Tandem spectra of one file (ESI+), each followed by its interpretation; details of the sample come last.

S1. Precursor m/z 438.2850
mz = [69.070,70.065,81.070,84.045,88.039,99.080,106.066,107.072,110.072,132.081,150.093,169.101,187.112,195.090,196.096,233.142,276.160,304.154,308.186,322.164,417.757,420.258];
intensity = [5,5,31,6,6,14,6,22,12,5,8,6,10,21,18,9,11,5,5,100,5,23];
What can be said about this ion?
Best ion formula, uncertain: C24H40NO6+. A better scan would help confirm this. Estimated probability 0.69. The spectrum may be mixed. Observed at 7.6 min. Collision energy 32.
Annotated peaks: m/z 69.070 C5H9+ | m/z 70.065 C4H8N+ | m/z 81.070 C6H9+ | m/z 84.045 C4H6NO+ | m/z 88.039 C3H6NO2+ | m/z 99.080 C6H11O+ | m/z 106.066 C7H8N+ | m/z 107.072 C7H9N+• | m/z 132.081 C9H10N+ | m/z 169.101 C13H13+ | m/z 187.112 C13H15O+ | m/z 195.090 C10H13NO3+• | m/z 196.096 C10H14NO3+ | m/z 276.160 C16H22NO3+ | m/z 308.186 C17H26NO4+ | m/z 322.164 C17H24NO5+

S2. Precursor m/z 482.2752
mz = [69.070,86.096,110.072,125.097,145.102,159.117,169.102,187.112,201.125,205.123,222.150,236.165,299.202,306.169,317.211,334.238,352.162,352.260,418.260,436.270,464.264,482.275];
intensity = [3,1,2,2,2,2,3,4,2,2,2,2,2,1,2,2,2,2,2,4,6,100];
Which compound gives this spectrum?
Likely formula C25H39NO8 ([M+H]+, ion C25H40NO8+). Estimated probability 0.84. Observed at 7.7 min. Collision energy 32.
Annotated peaks: m/z 69.070 C5H9+ | m/z 86.096 C5H12N+ | m/z 125.097 C8H13O+ | m/z 145.102 C11H13+ | m/z 159.117 C12H15+ | m/z 169.102 C13H13+ | m/z 187.112 C13H15O+ | m/z 205.123 C13H17O2+ | m/z 222.150 C13H20NO2+ | m/z 236.165 C14H22NO2+ | m/z 299.202 C20H27O2+ | m/z 306.169 C17H24NO4+ | m/z 317.211 C20H29O3+ | m/z 334.238 C20H32NO3+ | m/z 418.260 C24H36NO5+ | m/z 436.270 C24H38NO6+ | m/z 464.264 C25H38NO7+ | m/z 482.275 C25H40NO8+ precursor

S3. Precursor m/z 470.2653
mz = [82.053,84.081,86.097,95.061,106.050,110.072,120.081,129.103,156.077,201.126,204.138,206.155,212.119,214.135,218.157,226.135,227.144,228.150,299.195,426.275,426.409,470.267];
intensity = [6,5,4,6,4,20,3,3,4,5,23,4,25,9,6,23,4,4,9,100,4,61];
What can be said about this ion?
Best ion formula, uncertain: C26H36N3O5+. Estimated probability 0.82. Observed at 7.7 min. Collision energy 32.
Annotated peaks: m/z 84.081 C5H10N+ | m/z 86.097 C5H12N+ | m/z 95.061 C5H7N2+ | m/z 106.050 C3H8NO3+ | m/z 110.072 C5H8N3+ | m/z 204.138 C13H18NO+ | m/z 212.119 C13H14N3+ | m/z 214.135 C13H16N3+ | m/z 226.135 C14H16N3+ | m/z 228.150 C14H18N3+ | m/z 426.275 C25H36N3O3+ | m/z 470.267 C26H36N3O5+ precursor

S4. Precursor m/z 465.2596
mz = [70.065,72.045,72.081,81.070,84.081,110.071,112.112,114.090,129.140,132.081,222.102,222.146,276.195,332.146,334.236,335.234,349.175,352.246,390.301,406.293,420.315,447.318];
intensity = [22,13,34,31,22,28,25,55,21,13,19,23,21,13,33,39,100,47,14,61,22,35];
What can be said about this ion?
Best ion formula, uncertain: C24H37N2O7+. Estimated probability 0.55. The spectrum may be mixed. Observed at 7.7 min. Collision energy 32.
Annotated peaks: m/z 70.065 C4H8N+ | m/z 72.045 C3H6NO+ | m/z 72.081 C4H10N+ | m/z 81.070 C6H9+ | m/z 84.081 C5H10N+ | m/z 112.112 C7H14N+ | m/z 129.140 C7H17N2+ | m/z 132.081 C9H10N+ | m/z 335.234 C19H31N2O3+ | m/z 349.175 C18H25N2O5+
Structure candidates for C24H33NO7 [M+NH4]+, most likely first: COc1c(C)c2c(c(OC)c1CC=C(C)CCC(=O)OCCN1CCOCC1)C(=O)OC2 12% | something else 88%

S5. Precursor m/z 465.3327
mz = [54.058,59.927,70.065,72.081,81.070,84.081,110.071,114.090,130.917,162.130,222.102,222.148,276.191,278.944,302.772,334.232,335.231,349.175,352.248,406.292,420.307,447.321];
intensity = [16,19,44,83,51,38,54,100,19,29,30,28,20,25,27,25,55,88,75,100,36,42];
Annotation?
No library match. Formula: undetermined. Precursor loses H2O to 447.321. Fragments with one fitting formula: 110.071 C5H8N3+, 84.081 C5H10N+, 81.070 C6H9+, 72.081 C4H10N+, 70.065 C4H8N+. Observed at 7.7 min. Collision energy 32.

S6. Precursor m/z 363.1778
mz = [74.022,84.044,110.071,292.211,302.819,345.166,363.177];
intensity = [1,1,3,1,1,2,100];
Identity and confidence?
Best ion formula, uncertain: C18H28NaO6+. A better scan would help confirm this. Observed at 7.7 min. Collision energy 32.

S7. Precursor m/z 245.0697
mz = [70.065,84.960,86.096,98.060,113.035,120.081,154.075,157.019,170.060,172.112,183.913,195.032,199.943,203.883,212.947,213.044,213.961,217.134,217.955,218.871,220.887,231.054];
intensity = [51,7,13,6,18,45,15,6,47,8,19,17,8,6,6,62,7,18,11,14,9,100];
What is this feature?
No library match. Formula: undetermined. Precursor loses CH4O to 213.044. Fragments with one fitting formula: 120.081 C8H10N+, 113.035 C4H5N2O2+, 98.060 C5H8NO+, 86.096 C5H12N+, 70.065 C4H8N+. The spectrum may be mixed. Observed at 7.7 min. Collision energy 32.

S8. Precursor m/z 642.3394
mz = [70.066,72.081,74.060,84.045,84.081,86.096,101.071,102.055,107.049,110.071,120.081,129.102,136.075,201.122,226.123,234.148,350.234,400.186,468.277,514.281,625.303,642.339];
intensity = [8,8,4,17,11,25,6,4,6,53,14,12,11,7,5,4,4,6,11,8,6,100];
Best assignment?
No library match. Formula: undetermined. Fragments with one fitting formula: 136.075 C8H10NO+, 129.102 C6H13N2O+, 120.081 C8H10N+, 110.071 C5H8N3+, 107.049 C7H7O+, 102.055 C4H8NO2+, 101.071 C4H9N2O+, 86.096 C5H12N+, 84.081 C5H10N+, 84.045 C4H6NO+, 74.060 C3H8NO+, 72.081 C4H10N+, 70.066 C4H8N+. The spectrum may be mixed. Observed at 7.7 min. Collision energy 32.

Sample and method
Organism: Homo sapiens
Instrument: Thermo Q Exactive HF-X Orbitrap
Preparation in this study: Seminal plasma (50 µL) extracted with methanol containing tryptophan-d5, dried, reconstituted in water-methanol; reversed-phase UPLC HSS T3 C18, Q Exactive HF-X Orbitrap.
Clinical group: low semen quality
Material: seminal plasma
Birth outcome: Live birth
This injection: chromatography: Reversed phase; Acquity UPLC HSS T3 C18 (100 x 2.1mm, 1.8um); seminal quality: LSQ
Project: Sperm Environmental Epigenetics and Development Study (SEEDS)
